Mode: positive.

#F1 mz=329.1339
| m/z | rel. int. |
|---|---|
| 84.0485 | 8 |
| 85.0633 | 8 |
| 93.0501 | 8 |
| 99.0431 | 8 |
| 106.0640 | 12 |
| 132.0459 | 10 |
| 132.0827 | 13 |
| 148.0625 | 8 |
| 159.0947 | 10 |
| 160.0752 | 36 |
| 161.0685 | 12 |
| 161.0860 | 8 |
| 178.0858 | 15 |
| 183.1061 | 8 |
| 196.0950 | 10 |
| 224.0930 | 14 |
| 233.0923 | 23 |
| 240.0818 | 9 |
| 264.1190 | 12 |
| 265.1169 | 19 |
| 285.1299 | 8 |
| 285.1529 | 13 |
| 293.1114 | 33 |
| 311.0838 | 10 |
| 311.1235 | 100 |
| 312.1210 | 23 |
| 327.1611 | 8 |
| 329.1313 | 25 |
Tentative composition C14H21N2O7+. Retention time: 0.6 min.
Assigned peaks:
- 99.0431 = C5H7O2+
- 106.0640 = C7H8N+
- 160.0752 = C10H10NO+ loss of C4H11NO6
- 178.0858 = C10H12NO2+ loss of C4H9NO5
- 233.0923 = C12H13N2O3+ loss of C2H8O4
- 265.1169 = C13H17N2O4+ loss of CH2O2 + H2O
- 293.1114 = C14H17N2O5+ loss of 2 H2O
- 311.1235 = C14H19N2O6+ loss of H2O
- 329.1313 = C14H21N2O7+ precursor

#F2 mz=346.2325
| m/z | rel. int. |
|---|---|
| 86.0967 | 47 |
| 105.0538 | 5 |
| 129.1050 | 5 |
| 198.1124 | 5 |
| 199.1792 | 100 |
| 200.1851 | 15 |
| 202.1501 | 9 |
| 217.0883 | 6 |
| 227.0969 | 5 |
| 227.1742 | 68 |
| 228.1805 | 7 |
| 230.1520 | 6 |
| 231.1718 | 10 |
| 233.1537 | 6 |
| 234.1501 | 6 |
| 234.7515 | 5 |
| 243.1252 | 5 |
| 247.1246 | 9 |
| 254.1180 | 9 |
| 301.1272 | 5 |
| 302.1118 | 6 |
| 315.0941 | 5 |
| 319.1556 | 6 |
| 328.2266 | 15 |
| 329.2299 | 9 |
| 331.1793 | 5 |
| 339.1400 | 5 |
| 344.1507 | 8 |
Tentative composition C16H32N3O5+. Retention time: 1.4 min.
Ranked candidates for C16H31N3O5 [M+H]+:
- Ile-Ile-Thr, CCC(C)C(N)C(=O)NC(C(=O)NC(C(=O)O)C(C)O)C(C)CC: 0.17
- Leu-Ile-Thr, CCC(C)C(NC(=O)C(N)CC(C)C)C(=O)NC(C(=O)O)C(C)O: 0.10
- Leu-Leu-Thr, CC(C)CC(N)C(=O)NC(CC(C)C)C(=O)NC(C(=O)O)C(C)O: 0.06
- Ile-Leu-Thr, CCC(C)C(N)C(=O)NC(CC(C)C)C(=O)NC(C(=O)O)C(C)O: 0.06
- not listed: 0.61
Assigned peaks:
- 86.0967 = C5H12N+
- 105.0538 = C4H9O3+
- 198.1124 = C10H16NO3+ loss of C6H16N2O2
- 199.1792 = C11H23N2O+ loss of C5H9NO4
- 227.1742 = C12H23N2O2+ loss of C4H9NO3
- 230.1520 = C15H20NO+ loss of CH12N2O4
- 231.1718 = C14H21N3+•
- 233.1537 = C15H21O2+ loss of CH11N3O3

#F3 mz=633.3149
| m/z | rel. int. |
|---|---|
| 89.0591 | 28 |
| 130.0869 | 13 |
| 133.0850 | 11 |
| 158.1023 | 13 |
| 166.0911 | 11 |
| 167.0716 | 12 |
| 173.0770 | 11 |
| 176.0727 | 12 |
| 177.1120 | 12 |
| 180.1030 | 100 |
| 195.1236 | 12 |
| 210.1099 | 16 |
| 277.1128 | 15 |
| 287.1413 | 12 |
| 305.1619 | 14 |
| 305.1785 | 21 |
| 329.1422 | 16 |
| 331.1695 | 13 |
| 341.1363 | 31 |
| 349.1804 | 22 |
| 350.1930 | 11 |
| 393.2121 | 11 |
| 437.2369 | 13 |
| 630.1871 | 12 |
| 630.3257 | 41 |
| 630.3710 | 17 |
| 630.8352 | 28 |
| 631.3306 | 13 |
Low-mass fragments fit 130.0869 C6H12NO2+, 89.0591 C4H9O2+. Commonly read as 89.0591 (polyethylene glycol unit), though other structures fit. Formula: undetermined. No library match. Retention time: 2.7 min.

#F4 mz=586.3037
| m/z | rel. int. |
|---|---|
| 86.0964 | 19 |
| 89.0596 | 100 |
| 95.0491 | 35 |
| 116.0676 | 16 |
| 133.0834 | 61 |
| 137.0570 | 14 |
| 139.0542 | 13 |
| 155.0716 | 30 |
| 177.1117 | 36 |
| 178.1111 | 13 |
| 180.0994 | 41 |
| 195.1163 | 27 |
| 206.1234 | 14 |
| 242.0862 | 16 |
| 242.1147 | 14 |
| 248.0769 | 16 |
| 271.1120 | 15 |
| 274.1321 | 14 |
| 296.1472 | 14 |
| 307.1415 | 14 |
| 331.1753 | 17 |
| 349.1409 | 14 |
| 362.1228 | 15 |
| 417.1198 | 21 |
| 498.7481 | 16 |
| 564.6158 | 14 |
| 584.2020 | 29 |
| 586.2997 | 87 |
Low-mass fragments fit 89.0596 C4H9O2+, 86.0964 C5H12N+. Commonly read as 89.0596 (polyethylene glycol unit), 86.0964 (leucine or isoleucine immonium), though other structures fit. Formula: undetermined. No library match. Retention time: 2.7 min.

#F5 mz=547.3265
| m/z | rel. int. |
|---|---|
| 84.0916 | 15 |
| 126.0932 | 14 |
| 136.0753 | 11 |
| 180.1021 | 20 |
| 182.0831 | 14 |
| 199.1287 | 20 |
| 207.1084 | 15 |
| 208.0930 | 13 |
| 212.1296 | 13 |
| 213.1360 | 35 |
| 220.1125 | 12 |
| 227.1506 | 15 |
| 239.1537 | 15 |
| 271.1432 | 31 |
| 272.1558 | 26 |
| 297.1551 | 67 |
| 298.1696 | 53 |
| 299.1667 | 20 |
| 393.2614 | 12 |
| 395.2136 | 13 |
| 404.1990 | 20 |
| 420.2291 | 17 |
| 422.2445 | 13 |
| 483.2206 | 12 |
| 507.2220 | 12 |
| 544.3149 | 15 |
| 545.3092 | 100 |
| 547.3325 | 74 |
Formula: undetermined. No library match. Retention time: 3.0 min.

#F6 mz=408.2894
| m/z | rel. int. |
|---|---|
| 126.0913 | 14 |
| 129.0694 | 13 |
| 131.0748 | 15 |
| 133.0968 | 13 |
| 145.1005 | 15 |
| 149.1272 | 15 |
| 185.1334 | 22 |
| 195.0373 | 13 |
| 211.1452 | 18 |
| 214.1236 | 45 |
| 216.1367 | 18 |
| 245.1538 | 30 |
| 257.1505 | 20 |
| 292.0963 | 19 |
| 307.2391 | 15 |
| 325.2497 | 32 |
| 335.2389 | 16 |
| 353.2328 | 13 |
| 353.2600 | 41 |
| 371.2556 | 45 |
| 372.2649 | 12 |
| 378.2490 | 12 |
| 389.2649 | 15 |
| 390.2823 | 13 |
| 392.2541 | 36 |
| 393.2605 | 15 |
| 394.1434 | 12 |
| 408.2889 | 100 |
Low-mass fragments fit 149.1272 C6H17N2O2+, 145.1005 C11H13+, 133.0968 C5H13N2O2+, 129.0694 C10H9+. Formula: undetermined. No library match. Retention time: 3.1 min.

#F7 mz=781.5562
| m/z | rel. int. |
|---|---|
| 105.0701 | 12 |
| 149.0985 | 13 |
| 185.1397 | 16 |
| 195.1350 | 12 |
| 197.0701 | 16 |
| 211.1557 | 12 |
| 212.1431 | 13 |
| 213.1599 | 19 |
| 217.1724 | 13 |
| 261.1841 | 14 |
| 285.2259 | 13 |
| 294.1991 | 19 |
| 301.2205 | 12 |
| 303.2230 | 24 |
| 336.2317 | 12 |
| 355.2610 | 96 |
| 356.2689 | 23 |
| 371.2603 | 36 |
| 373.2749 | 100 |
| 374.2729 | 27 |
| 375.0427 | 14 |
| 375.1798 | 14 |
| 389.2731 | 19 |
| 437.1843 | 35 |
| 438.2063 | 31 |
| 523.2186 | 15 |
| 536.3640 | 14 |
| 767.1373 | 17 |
Tentative composition C48H77O8+. A better scan would help confirm this. Retention time: 4.0 min.

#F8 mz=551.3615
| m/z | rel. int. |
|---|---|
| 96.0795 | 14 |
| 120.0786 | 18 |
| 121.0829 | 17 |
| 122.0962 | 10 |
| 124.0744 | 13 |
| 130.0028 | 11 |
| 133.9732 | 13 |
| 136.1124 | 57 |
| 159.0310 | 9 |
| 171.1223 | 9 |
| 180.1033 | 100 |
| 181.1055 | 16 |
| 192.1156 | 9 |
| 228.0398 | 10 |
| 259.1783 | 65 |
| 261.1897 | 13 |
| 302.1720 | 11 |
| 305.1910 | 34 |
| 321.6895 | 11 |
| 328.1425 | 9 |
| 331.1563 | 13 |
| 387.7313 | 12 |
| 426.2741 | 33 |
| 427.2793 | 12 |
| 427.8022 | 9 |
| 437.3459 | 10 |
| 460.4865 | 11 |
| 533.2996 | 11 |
Low-mass fragments fit 136.1124 C9H14N+, 122.0962 C8H12N+. Formula: undetermined. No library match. Retention time: 4.1 min.

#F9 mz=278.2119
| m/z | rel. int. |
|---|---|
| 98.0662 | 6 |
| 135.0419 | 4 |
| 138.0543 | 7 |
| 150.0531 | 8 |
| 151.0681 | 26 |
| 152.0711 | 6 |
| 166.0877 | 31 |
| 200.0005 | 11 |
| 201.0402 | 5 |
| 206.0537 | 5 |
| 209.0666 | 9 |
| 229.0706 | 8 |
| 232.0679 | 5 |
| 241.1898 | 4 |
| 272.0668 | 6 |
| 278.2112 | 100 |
Ion C17H28NO2+, likely [M+H]+ of C17H27NO2; structure open. Retention time: 6.3 min.

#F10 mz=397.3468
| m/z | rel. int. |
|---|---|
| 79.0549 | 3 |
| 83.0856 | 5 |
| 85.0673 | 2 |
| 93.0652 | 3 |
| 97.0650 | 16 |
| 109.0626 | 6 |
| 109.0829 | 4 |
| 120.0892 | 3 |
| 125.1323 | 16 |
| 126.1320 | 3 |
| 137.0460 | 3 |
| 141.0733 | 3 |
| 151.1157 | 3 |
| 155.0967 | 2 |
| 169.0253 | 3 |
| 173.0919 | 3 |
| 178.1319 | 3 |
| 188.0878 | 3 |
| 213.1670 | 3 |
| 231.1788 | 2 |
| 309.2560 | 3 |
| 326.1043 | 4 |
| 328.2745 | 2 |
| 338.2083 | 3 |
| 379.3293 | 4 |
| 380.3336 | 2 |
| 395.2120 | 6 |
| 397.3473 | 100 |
Tentative composition C28H45O+. Retention time: 8.9 min.

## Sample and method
Organism or sample type: Homo sapiens
MS platform: maXis
Extract: methanol-water (1:1)
Clinical group: healthy
Material: feces
Method: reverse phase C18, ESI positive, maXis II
Project: twin study
Keywords: fecal, NAFLD, twins
